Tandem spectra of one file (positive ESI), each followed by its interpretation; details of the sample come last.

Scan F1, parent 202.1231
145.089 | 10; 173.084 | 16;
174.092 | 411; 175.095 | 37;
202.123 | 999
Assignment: Tentatively 6-ethoxy-2,4-dimethylquinoline, CCOc1ccc2nc(C)cc(C)c2c1 (C13H15NO, [M+H]+). Confidence 0.67. Observed at 13.4 min.
Possible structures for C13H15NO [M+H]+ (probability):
  6-ethoxy-2,4-dimethylquinoline, CCOc1ccc2nc(C)cc(C)c2c1 0.67
  something else 0.33
Peaks:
  174.092: C11H12NO+ (C2H4 lost)
  202.123: C13H16NO+ (precursor)

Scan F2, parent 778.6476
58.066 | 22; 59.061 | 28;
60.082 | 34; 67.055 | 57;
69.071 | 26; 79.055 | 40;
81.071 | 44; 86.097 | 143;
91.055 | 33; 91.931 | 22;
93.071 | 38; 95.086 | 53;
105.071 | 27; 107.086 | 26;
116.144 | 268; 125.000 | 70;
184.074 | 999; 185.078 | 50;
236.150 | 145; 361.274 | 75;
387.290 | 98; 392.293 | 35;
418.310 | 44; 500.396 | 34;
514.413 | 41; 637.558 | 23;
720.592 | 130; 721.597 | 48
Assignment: Small ions: 116.144 C7H18N+, 95.086 C7H11+, 86.097 C5H12N+, 67.055 C5H7+. Observed at 13.4 min.

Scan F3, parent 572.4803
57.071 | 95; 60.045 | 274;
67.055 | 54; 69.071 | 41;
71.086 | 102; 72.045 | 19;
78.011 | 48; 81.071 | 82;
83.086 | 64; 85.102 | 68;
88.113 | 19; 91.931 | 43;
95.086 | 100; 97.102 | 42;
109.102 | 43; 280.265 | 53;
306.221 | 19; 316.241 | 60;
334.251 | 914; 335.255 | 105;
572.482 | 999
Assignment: Small ions: 95.086 C7H11+, 85.102 C6H13+, 83.086 C6H11+, 81.071 C6H9+, 71.086 C5H11+, 67.055 C5H7+, 60.045 C2H6NO+, 57.071 C4H9+. Tentative formulas, best first: C33H67NO4P+ 0.37; C35H62N3O3+ 0.10. Observed at 13.4 min.

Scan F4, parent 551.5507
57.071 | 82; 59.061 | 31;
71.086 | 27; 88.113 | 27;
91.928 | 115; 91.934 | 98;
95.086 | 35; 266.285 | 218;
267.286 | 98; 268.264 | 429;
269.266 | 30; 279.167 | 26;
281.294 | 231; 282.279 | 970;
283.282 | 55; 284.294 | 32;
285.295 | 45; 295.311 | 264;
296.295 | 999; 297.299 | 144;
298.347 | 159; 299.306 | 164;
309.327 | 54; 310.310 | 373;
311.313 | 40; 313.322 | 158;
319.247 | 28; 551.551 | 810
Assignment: Tentatively N-[2-(hexadecanoylamino)ethyl]heptadecanamide, CCCCCCCCCCCCCCCCC(=O)NCCNC(=O)CCCCCCCCCCCCCCC or a related isomer (C35H70N2O2, [M+H]+). Confidence 0.55. Observed at 13.6 min.
Possible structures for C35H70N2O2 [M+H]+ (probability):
  N-[2-(hexadecanoylamino)ethyl]heptadecanamide, CCCCCCCCCCCCCCCCC(=O)NCCNC(=O)CCCCCCCCCCCCCCC 0.55
  N-[3-(hexadecanoylamino)propyl]hexadecanamide, CCCCCCCCCCCCCCCC(=O)NCCCNC(=O)CCCCCCCCCCCCCCC 0.08
  something else 0.37
Peaks:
  57.071: C4H9+
  266.285: C18H36N+
  268.264: C17H34NO+
  281.294: C18H37N2+
  282.279: C18H36NO+
  295.311: C19H39N2+
  296.295: C19H38NO+
  298.347: C20H44N+
  299.306: C18H39N2O+
  309.327: C20H41N2+
  310.310: C20H40NO+
  313.322: C19H41N2O+
  551.551: C35H71N2O2+ (precursor)

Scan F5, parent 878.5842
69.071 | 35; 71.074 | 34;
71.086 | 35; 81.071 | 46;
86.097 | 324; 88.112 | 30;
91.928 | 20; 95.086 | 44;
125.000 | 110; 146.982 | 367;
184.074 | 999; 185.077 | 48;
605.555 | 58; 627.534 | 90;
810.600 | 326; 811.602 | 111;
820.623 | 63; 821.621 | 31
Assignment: Ion formula probably C47H86NNaO10P+. Another ion of the same compound would help confirm this. Confidence 0.77. Observed at 13.5 min.
Peaks:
  81.071: C6H9+
  86.097: C5H12N+
  95.086: C7H11+
  146.982: C2H5NaO4P+

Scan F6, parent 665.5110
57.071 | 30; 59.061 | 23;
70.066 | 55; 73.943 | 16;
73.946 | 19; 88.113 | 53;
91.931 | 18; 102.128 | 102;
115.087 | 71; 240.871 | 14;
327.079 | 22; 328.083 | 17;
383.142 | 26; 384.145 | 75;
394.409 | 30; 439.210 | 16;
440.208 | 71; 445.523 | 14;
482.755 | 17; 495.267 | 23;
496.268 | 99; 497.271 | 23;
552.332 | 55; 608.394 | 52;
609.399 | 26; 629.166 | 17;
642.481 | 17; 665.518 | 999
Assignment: Small ions: 115.087 C5H11N2O+, 102.128 C6H16N+, 88.113 C5H14N+, 70.066 C4H8N+, 59.061 C2H7N2+, 57.071 C4H9+. Observed at 13.4 min.

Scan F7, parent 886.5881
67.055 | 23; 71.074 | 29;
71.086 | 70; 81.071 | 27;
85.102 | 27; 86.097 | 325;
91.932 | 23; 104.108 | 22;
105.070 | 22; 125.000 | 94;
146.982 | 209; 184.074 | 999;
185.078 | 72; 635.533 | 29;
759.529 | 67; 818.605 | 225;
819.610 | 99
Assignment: Ion formula probably C49H86NNaO9P+. Another ion of the same compound would help confirm this. Confidence 0.52. Observed at 13.4 min.
Peaks:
  71.086: C5H11+
  86.097: C5H12N+
  146.982: C2H5NaO4P+

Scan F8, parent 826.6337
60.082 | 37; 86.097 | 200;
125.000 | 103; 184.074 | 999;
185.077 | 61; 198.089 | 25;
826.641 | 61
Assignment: Ion formula probably C47H89NO8P+. Class: Glycerophospholipids. Confidence 0.87. Observed at 13.5 min.
Peaks:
  86.097: C5H12N+
  125.000: C2H6O4P+
  826.641: C47H89NO8P+ (precursor)

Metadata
Organism: Homo sapiens
Mass spectrometer: Q-Exactive
Preparation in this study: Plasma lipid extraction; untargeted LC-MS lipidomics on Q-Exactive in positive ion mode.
Material: plasma
Method: positive mode LC-MS, Q-Exactive
Clinical group: normal control
Project: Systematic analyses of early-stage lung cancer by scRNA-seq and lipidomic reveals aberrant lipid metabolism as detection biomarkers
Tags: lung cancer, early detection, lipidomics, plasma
